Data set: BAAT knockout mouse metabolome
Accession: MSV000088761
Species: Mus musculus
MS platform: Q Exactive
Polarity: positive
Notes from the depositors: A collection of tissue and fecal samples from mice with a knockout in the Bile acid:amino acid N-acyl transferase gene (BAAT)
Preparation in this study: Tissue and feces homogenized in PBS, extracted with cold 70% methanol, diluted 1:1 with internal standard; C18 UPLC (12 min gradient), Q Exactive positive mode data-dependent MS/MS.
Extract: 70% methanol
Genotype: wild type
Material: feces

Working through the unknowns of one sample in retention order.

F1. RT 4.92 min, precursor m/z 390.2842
55.0544=7 "C4H7+"|58.0653=14 "C3H8N+"|86.0599=37 "C4H8NO+"|91.0538=7 "C7H7+"|93.0697=11 "C7H9+"|104.0704=100 "C4H10NO2+"|105.0695=7 "C8H9+"|204.1592=7 "C10H22NO3+"|273.1845=7 "C18H25O2+"|390.2836=31 "precursor"
Interpretation: Best ion formula, uncertain: C20H40NO6+. This scan alone may not settle the call. Estimated probability 0.73.

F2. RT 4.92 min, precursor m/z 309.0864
59.0493=11|180.0805=6 "C13H10N+"|205.0757=8 "C14H9N2+"|206.0835=29 "C14H10N2+•"|207.0914=7 "C14H11N2+"|234.0780=4|235.0856=7 "C15H11N2O+ (C2H2O3 lost)"|263.0808=100 "C16H11N2O2+ (CH2O2 lost)"|281.0913=22 "C16H13N2O3+ (CO lost)"|309.0862=87 "precursor"
Interpretation: Likely Flazin, O=C(O)c1cc2c([nH]c3ccccc32)c(-c2ccc(CO)o2)n1 (C17H12N2O4, [M+H]+). Class: Harmala alkaloids. Estimated probability 0.80.
Candidates for C17H12N2O4 [M+H]+, with the chance of each: Flazin, O=C(O)c1cc2c([nH]c3ccccc32)c(-c2ccc(CO)o2)n1, p=80%; none of these, p=20%

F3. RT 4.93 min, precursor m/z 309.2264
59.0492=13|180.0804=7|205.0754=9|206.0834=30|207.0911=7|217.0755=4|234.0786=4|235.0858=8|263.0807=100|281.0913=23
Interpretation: Best ion formula, uncertain: C15H33O6+. Much of the strong signal is not assigned to this ion.

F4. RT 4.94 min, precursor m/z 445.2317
72.0806=79 "C4H10N+"|137.0595=100 "C8H9O2+"|179.0702=16 "C10H11O3+"|250.1430=59 "C14H20NO3+"|267.1693=45 "C14H23N2O3+"|445.2313=36 "precursor"
Interpretation: Tentatively JBIR-94, COc1cc(CCC(=O)NCCCCNC(=O)CCc2ccc(O)c(OC)c2)ccc1O (C24H32N2O6, [M+H]+). Class: Phenols. Estimated probability 0.68.
Candidates for C24H32N2O6 [M+H]+, with the chance of each: JBIR-94, COc1cc(CCC(=O)NCCCCNC(=O)CCc2ccc(O)c(OC)c2)ccc1O, p=68%; none of these, p=32%

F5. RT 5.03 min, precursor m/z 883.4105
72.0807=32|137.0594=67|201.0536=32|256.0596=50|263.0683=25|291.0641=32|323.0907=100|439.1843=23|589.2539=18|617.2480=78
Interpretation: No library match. Formula: undetermined. Low-mass fragments fit 72.0807 C4H10N+.

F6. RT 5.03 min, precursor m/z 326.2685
55.0544=24 "C4H7+"|67.0542=27 "C5H7+"|69.0698=21 "C5H9+"|81.0698=21 "C6H9+"|82.0650=84 "C5H8N+"|91.0540=23 "C7H7+"|93.0698=22 "C7H9+"|94.0650=25 "C6H8N+"|308.2575=100 "C19H34NO2+ (H2O lost)"|326.2690=19 "precursor"
Interpretation: Tentatively the lipid SPB 19:3;O3 (C19H35NO3, [M+H]+). Estimated probability 0.74.

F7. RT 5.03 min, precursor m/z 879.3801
89.0383=10 "C7H5+"|117.0332=33 "C8H5O+"|145.0282=82 "C9H5O2+"|149.0596=13 "C9H9O2+"|177.0544=100 "C10H9O3+"|291.0650=13|323.0910=46|439.1844=27 "C24H27N2O6+"|587.2352=11|615.2312=31
Interpretation: C48H55N4O12+; most likely C48H54N4O12 as [M+H]+. No structure assigned. Estimated probability 0.88.

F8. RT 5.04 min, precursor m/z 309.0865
59.0493=24|180.0807=6 "C13H10N+"|205.0757=8 "C14H9N2+"|206.0836=32 "C14H10N2+•"|207.0914=7 "C14H11N2+"|235.0857=9 "C15H11N2O+ (C2H2O3 lost)"|263.0809=100 "C16H11N2O2+ (CH2O2 lost)"|281.0916=23 "C16H13N2O3+ (CO lost)"|291.1965=5|309.0864=87 "precursor"
Interpretation: Likely Flazin, O=C(O)c1cc2c([nH]c3ccccc32)c(-c2ccc(CO)o2)n1 (C17H12N2O4, [M+H]+). Estimated probability 0.72.
Candidates for C17H12N2O4 [M+H]+, with the chance of each: Flazin, O=C(O)c1cc2c([nH]c3ccccc32)c(-c2ccc(CO)o2)n1, p=72%; none of these, p=28%

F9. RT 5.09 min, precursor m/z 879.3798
72.0808=7 "C4H10N+"|89.0382=8 "C7H5+"|117.0333=28 "C8H5O+"|137.0594=13 "C8H9O2+"|145.0282=67 "C9H5O2+"|149.0593=11 "C9H9O2+"|177.0544=100 "C10H9O3+"|323.0905=23 "C19H15O5+"|439.1851=33 "C24H27N2O6+"|615.2311=28
Interpretation: C48H55N4O12+; most likely C48H54N4O12 as [M+H]+. No structure assigned. Estimated probability 0.87.

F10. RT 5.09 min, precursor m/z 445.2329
72.0807=57 "C4H10N+"|137.0595=100 "C8H9O2+"|179.0694=13 "C10H11O3+"|250.1431=51 "C14H20NO3+"|267.1696=40 "C14H23N2O3+"|445.2330=28 "precursor"
Interpretation: Tentatively JBIR-94, COc1cc(CCC(=O)NCCCCNC(=O)CCc2ccc(O)c(OC)c2)ccc1O (C24H32N2O6, [M+H]+). Class: Phenols. Estimated probability 0.68.
Candidates for C24H32N2O6 [M+H]+, with the chance of each: JBIR-94, COc1cc(CCC(=O)NCCCCNC(=O)CCc2ccc(O)c(OC)c2)ccc1O, p=68%; none of these, p=32%

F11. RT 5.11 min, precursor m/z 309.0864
59.0493=21|81.0698=7|205.0753=7 "C14H9N2+"|206.0836=31 "C14H10N2+•"|207.0910=6 "C14H11N2+"|235.0858=7 "C15H11N2O+ (C2H2O3 lost)"|263.0809=100 "C16H11N2O2+ (CH2O2 lost)"|281.0916=23 "C16H13N2O3+ (CO lost)"|291.1946=6|309.0865=84 "precursor"
Interpretation: Likely Flazin, O=C(O)c1cc2c([nH]c3ccccc32)c(-c2ccc(CO)o2)n1 (C17H12N2O4, [M+H]+). Estimated probability 0.72.
Candidates for C17H12N2O4 [M+H]+, with the chance of each: Flazin, O=C(O)c1cc2c([nH]c3ccccc32)c(-c2ccc(CO)o2)n1, p=72%; none of these, p=28%

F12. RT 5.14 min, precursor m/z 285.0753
81.0697=5|93.0696=4|107.0851=4|119.0850=3|161.0605=3|225.0534=7 "C14H9O3+ (C2H4O2 lost)"|229.0849=4 "C14H13O3+ (C2O2 lost)"|242.0567=13 "C14H10O4+•"|270.0525=20 "C15H10O5+•"|285.0750=100 "precursor"
Interpretation: [M+H]+ of C16H12O5; probably Glycitein, COc1cc2c(=O)c(-c3ccc(O)cc3)coc2cc1O or a near isomer. Class: Isoflavonoids. Estimated probability 0.73.
Candidates for C16H12O5 [M+H]+, with the chance of each: Glycitein, COc1cc2c(=O)c(-c3ccc(O)cc3)coc2cc1O, p=44%; biochanin A, COc1ccc(-c2coc3cc(O)cc(O)c3c2=O)cc1, p=6%; COc1ccc(C=C2Oc3c(ccc(O)c3O)C2=O)cc1, p=6%; none of these, p=44%

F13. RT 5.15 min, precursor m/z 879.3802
117.0334=34 "C8H5O+"|120.0809=14 "C8H10N+"|137.0593=18 "C8H9O2+"|145.0282=87 "C9H5O2+"|177.0544=100 "C10H9O3+"|291.0645=13 "C18H11O4+"|323.0909=42|351.0851=15 "C20H15O6+"|439.1864=37 "C24H27N2O6+"|615.2300=29 "C29H35N4O11+"
Interpretation: C48H55N4O12+; most likely C48H54N4O12 as [M+H]+. No structure assigned. Estimated probability 0.85.

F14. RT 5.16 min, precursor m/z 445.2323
72.0807=71 "C4H10N+"|91.0608=6|137.0596=100 "C8H9O2+"|179.0702=15 "C10H11O3+"|249.1589=6 "C14H21N2O2+"|250.1433=64 "C14H20NO3+"|267.1697=54 "C14H23N2O3+"|445.2306=40 "precursor"
Interpretation: Tentatively JBIR-94, COc1cc(CCC(=O)NCCCCNC(=O)CCc2ccc(O)c(OC)c2)ccc1O (C24H32N2O6, [M+H]+). Class: Phenols. Estimated probability 0.69.
Candidates for C24H32N2O6 [M+H]+, with the chance of each: JBIR-94, COc1cc(CCC(=O)NCCCCNC(=O)CCc2ccc(O)c(OC)c2)ccc1O, p=69%; none of these, p=31%

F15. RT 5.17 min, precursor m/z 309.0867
59.0493=24|67.0542=8 "C5H7+"|81.0698=12|93.0698=8|205.0758=10 "C14H9N2+"|206.0836=33 "C14H10N2+•"|263.0810=100 "C16H11N2O2+ (CH2O2 lost)"|281.0916=25 "C16H13N2O3+ (CO lost)"|291.1954=10|309.0866=89 "precursor"
Interpretation: Likely Flazin, O=C(O)c1cc2c([nH]c3ccccc32)c(-c2ccc(CO)o2)n1 (C17H12N2O4, [M+H]+). Class: Harmala alkaloids. Estimated probability 0.71.
Candidates for C17H12N2O4 [M+H]+, with the chance of each: Flazin, O=C(O)c1cc2c([nH]c3ccccc32)c(-c2ccc(CO)o2)n1, p=71%; none of these, p=29%

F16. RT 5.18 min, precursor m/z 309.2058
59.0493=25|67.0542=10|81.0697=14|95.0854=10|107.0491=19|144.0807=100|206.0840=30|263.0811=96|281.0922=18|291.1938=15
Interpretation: Composition C18H29O4+; not identified further. This scan alone may not settle the call. Much of the strong signal is not assigned to this ion.

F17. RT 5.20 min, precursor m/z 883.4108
72.0807=29 "C4H10N+"|98.0598=28 "C5H8NO+"|115.0866=29 "C5H11N2O+"|137.0596=100 "C8H9O2+"|250.1442=20 "C14H20NO3+"|267.1694=44 "C14H23N2O3+"|293.1485=42 "C15H21N2O4+"|323.0905=23 "C19H15O5+"|351.0858=29|617.2478=18 "C34H37N2O9+"
Interpretation: Best ion formula, uncertain: C48H59N4O12+. Estimated probability 0.63.

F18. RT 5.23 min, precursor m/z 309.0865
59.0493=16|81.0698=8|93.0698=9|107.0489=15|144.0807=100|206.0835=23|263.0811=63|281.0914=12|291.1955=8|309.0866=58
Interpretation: C17H13N2O4+; most likely C17H12N2O4 as [M+H]+. No structure assigned.

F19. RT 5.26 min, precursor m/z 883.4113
72.0806=29 "C4H10N+"|115.0865=15 "C5H11N2O+"|137.0596=72 "C8H9O2+"|267.1696=17 "C14H23N2O3+"|293.1492=30 "C15H21N2O4+"|308.0671=100|351.0851=31 "C20H15O6+"|422.1575=14|617.2491=43 "C34H37N2O9+"|883.4131=16 "precursor"
Interpretation: Best ion formula, uncertain: C48H59N4O12+. Estimated probability 0.63.

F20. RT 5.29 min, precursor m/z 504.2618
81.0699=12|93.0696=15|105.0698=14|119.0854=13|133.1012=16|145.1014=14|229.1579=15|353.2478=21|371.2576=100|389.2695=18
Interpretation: Composition C24H42NO8S+; not identified further.

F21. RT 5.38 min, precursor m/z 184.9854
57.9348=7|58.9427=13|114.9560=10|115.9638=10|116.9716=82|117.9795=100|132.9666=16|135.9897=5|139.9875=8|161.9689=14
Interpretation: Likely inorganic or metal-containing ion. Estimated probability 0.80.

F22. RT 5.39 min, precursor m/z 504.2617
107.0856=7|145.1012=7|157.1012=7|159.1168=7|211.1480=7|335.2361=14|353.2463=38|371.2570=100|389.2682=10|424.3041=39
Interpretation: Composition C24H42NO8S+; not identified further. Much of the strong signal is not assigned to this ion.

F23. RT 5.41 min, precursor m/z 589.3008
299.1389=10 "C17H19N2O3+"|318.1588=14 "C20H20N3O+"|333.1824=48 "C21H23N3O+•"|346.1908=100 "C22H24N3O+"|348.2075=23 "C22H26N3O+"|405.2032=11 "C24H27N3O3+•"|406.2122=24 "C24H28N3O3+"|464.2169=96 "C26H30N3O5+"|465.2257=39 "C28H33O6+"|589.2991=85 "precursor"
Interpretation: C33H41N4O6+; most likely C33H40N4O6 as [M+H]+. No structure assigned. Class: Tetrapyrroles and derivatives. Estimated probability 0.85.
Candidates for C33H40N4O6 [M+H]+, with the chance of each: CC=C1C(=CC2=NC(=Cc3[nH]c(CC4NC(=O)C(CC)=C4C)c(C)c3CCC(=O)O)C(CCC(=O)O)=C2C)NC(=O)C1C (in silico), p=10%; none of these, p=90%

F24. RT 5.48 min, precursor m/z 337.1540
81.0697=4 "C6H9+"|89.0386=4 "C7H5+"|109.1008=4 "C8H13+"|117.0333=21 "C8H5O+"|144.0806=9 "C10H10N+ (*CCc1c[nH]c2ccccc12)"|145.0282=49 "C9H5O2+"|149.0596=7 "C9H9O2+ (*C=Cc1ccc(O)c(OC)c1)"|177.0544=100 "C10H9O3+ feruloyl acylium"
Interpretation: Likely COc1cc(C=CC(=O)NCCc2c[nH]c3ccccc23)ccc1O (C20H20N2O3, [M+H]+). Estimated probability 0.77.
Candidates for C20H20N2O3 [M+H]+, with the chance of each: COc1cc(C=CC(=O)NCCc2c[nH]c3ccccc23)ccc1O, p=77%; none of these, p=23%

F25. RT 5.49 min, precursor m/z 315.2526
55.0545=24 "C4H7+"|67.0542=21 "C5H7+"|69.0698=37 "C5H9+"|81.0697=36 "C6H9+"|93.0698=32 "C7H9+"|95.0853=36 "C7H11+"|121.1009=55 "C9H13+"|139.1117=51 "C9H15O+"|203.1275=100 "C10H19O4+"|259.1896=36 "C14H27O4+ (*OC(=O)CCCCCCCCC(=O)OCCCC)"
Interpretation: Likely Dibutyl sebacate, CCCCOC(=O)CCCCCCCCC(=O)OCCCC (C18H34O4, [M+H]+). Class: Fatty Acyls. Estimated probability 0.89.
Candidates for C18H34O4 [M+H]+, with the chance of each: Dibutyl sebacate, CCCCOC(=O)CCCCCCCCC(=O)OCCCC, p=89%; none of these, p=11%

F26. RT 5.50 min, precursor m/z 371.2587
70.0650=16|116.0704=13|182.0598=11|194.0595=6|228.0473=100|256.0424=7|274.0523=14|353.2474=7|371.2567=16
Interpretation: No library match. Formula: undetermined. Low-mass fragments fit 116.0704 C5H10NO2+, 70.0650 C4H8N+. Possible markers: 70.0650 (proline immonium).

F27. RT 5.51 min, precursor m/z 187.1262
55.0544=14 "C4H7+"|57.0700=5 "C4H9+"|83.0855=26 "C6H11+ (*C1CCCCC1)"|88.0214=100 "C3H6NS+ (C6H13N lost)"|118.9673=26|119.9749=34|123.0800=6|130.1589=10|187.1260=36 "precursor"
Interpretation: Likely 3-cyclohexyl-1,1-dimethylthiourea, CN(C)C(=S)NC1CCCCC1 (C9H18N2S, [M+H]+). Estimated probability 0.73.
Candidates for C9H18N2S [M+H]+, with the chance of each: 3-cyclohexyl-1,1-dimethylthiourea, CN(C)C(=S)NC1CCCCC1, p=73%; none of these, p=27%

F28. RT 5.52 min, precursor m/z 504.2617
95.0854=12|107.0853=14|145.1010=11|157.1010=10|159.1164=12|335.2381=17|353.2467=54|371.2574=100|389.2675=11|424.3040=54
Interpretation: Composition C24H42NO8S+; not identified further.

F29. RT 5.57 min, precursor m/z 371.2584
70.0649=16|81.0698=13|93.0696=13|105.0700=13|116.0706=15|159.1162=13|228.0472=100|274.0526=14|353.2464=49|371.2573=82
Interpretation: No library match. Formula: undetermined. Low-mass fragments fit 159.1162 C12H15+, 116.0706 C5H10NO2+, 105.0700 C8H9+, 93.0696 C7H9+, 81.0698 C6H9+, 70.0649 C4H8N+. Possible markers: 70.0649 (proline immonium).

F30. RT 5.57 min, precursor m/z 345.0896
182.0599=12 "C12H8NO+"|194.0598=7 "C13H8NO+"|228.0473=100 "C13H10NOS+"|256.0416=9 "C14H10NO2S+ (C3H7NO2 lost)"|274.0529=15 "C14H12NO3S+ (C3H5NO lost)"|345.0896=13 "precursor"
Interpretation: C17H17N2O4S+; most likely C17H16N2O4S as [M+H]+. No structure assigned. This scan alone may not settle the call. Estimated probability 0.75.

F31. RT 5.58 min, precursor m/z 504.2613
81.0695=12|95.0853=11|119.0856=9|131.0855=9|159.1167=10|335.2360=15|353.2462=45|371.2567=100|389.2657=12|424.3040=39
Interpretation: Composition C24H42NO8S+; not identified further.

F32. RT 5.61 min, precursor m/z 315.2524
67.0542=23 "C5H7+"|69.0699=33 "C5H9+"|79.0541=18 "C6H7+"|81.0696=38 "C6H9+"|93.0698=25 "C7H9+"|95.0852=24 "C7H11+"|121.1011=50 "C9H13+"|139.1116=54 "C9H15O+"|203.1275=100 "C10H19O4+"|259.1905=32 "C14H27O4+ (*OC(=O)CCCCCCCCC(=O)OCCCC)"
Interpretation: Likely Dibutyl sebacate, CCCCOC(=O)CCCCCCCCC(=O)OCCCC (C18H34O4, [M+H]+). Class: Fatty Acyls. Estimated probability 0.89.
Candidates for C18H34O4 [M+H]+, with the chance of each: Dibutyl sebacate, CCCCOC(=O)CCCCCCCCC(=O)OCCCC, p=89%; none of these, p=11%

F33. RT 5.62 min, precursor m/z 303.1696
124.0756=18 "C7H10NO+"|138.0911=6 "C8H12NO+"|166.0862=8 "C9H12NO2+"|180.1016=40 "C10H14NO2+"|215.1181=8 "C13H15N2O+ (C4H8O2 lost)"|228.1242=9|229.1331=5 "C14H17N2O+ (C3H6O2 lost)"|243.1487=62 "C15H19N2O+ (C2H4O2 lost)"|244.1517=7|303.1692=100 "precursor"
Interpretation: [M+H]+ of C17H22N2O3; a weak lead is CCC1=C(C)C(=O)NC1=Cc1[nH]c(C)c(CCC(=O)O)c1C or something close to it. Estimated probability 0.51.
Candidates for C17H22N2O3 [M+H]+, with the chance of each: CCC1=C(C)C(=O)NC1=Cc1[nH]c(C)c(CCC(=O)O)c1C, p=36%; CCC1=C(CC)C(=Cc2[nH]cc(CCC(=O)O)c2C)NC1=O, p=3%; none of these, p=61%

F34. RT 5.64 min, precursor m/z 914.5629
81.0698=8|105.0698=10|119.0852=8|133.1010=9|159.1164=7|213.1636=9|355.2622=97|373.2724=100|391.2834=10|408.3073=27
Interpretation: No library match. Formula: undetermined. Low-mass fragments fit 159.1164 C12H15+, 133.1010 C10H13+, 119.0852 C9H11+, 105.0698 C8H9+, 81.0698 C6H9+.
